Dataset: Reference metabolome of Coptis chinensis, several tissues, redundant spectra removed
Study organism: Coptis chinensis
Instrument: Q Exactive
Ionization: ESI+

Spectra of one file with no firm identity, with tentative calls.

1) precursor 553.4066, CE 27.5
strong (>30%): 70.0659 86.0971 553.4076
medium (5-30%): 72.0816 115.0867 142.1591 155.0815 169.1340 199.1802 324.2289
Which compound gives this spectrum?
Tentative composition C28H53N6O5+. Confidence 0.58.
Peak assignments: 553.4076 = precursor; 324.2289 = C17H30N3O3+; 199.1802 = C11H23N2O+; 169.1340 = C9H17N2O+; 155.0815 = C7H11N2O2+; 142.1591 = C9H20N+; 115.0867 = C5H11N2O+; 86.0971 = C5H12N+; 72.0816 = C4H10N+; 70.0659 = C4H8N+

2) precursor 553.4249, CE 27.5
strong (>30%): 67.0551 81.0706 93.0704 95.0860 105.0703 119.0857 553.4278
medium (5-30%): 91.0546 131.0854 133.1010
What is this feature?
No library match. No formula scored well. Fragments with one fitting formula: 133.1010 C10H13+, 131.0854 C10H11+, 119.0857 C9H11+, 105.0703 C8H9+, 95.0860 C7H11+, 93.0704 C7H9+, 91.0546 C7H7+, 81.0706 C6H9+. Often a marker: 91.0546 (benzyl or tropylium); isomers are possible.

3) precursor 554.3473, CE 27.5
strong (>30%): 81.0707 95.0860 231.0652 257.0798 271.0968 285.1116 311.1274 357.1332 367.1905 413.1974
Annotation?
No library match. No formula scored well. Fragments with one fitting formula: 95.0860 C7H11+.

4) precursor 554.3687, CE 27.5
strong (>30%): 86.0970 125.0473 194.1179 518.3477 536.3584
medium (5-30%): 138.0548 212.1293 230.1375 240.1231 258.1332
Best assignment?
Tentative composition C30H52NO8+. Confidence 0.88.
Peak assignments: 536.3584 = C30H50NO7+ (loss of H2O); 518.3477 = C30H48NO6+ (loss of 2 H2O); 258.1332 = C12H20NO5+; 240.1231 = C12H18NO4+; 194.1179 = C11H16NO2+; 138.0548 = C7H8NO2+; 125.0473 = C6H7NO2+•; 86.0970 = C5H12N+

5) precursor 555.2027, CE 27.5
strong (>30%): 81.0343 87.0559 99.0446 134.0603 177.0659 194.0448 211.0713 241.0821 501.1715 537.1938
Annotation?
Tentative composition C21H35N2O15+. Confidence 0.58.
Peak assignments: 537.1938 = C21H33N2O14+ (loss of H2O); 501.1715 = C21H29N2O12+ (loss of 3 H2O); 241.0821 = C10H13N2O5+; 211.0713 = C9H11N2O4+; 194.0448 = C9H8NO4+; 177.0659 = C9H9N2O2+; 134.0603 = C8H8NO+; 99.0446 = C5H7O2+; 87.0559 = C3H7N2O+; 81.0343 = C5H5O+

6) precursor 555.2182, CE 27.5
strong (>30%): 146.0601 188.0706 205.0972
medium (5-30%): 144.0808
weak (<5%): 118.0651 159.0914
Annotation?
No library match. Candidate ion formulas, none certain: C25H35N2O12+ 0.60. Assuming C25H35N2O12+: fragments: 205.0972 C11H13N2O2+, 188.0706 C11H10NO2+, 159.0914 C10H11N2+, 146.0601 C9H8NO+, 144.0808 C10H10N+.

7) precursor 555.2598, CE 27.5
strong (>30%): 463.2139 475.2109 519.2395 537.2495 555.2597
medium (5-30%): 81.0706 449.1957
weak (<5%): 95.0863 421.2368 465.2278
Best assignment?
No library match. Candidate ion formulas, none certain: C31H39O9+ 0.74; C32H35N4O5+ 0.20. Assuming C31H39O9+: peaks explained: 537.2495 C31H37O8+, 519.2395 C31H35O7+, 475.2109 C29H31O6+, 465.2278 C28H33O6+, 463.2139 C28H31O6+, 449.1957 C27H29O6+, 81.0706 C6H9+. Mass differences fit H2O to 537.2495, 2 H2O to 519.2395.

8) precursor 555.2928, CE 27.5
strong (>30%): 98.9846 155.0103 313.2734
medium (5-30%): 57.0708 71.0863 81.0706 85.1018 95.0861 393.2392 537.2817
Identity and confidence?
Likely the lipid LPI 16:0 (C25H49O12P, [M+H-H2O]+). Confidence 0.82.
Peak assignments: 537.2817 = C25H46O10P+ (loss of H2O); 393.2392 = C19H38O6P+ (loss of C6H10O5); 313.2734 = C19H37O3+; 155.0103 = C3H8O5P+; 98.9846 = H4O4P+; 95.0861 = C7H11+; 85.1018 = C6H13+; 81.0706 = C6H9+; 71.0863 = C5H11+; 57.0708 = C4H9+
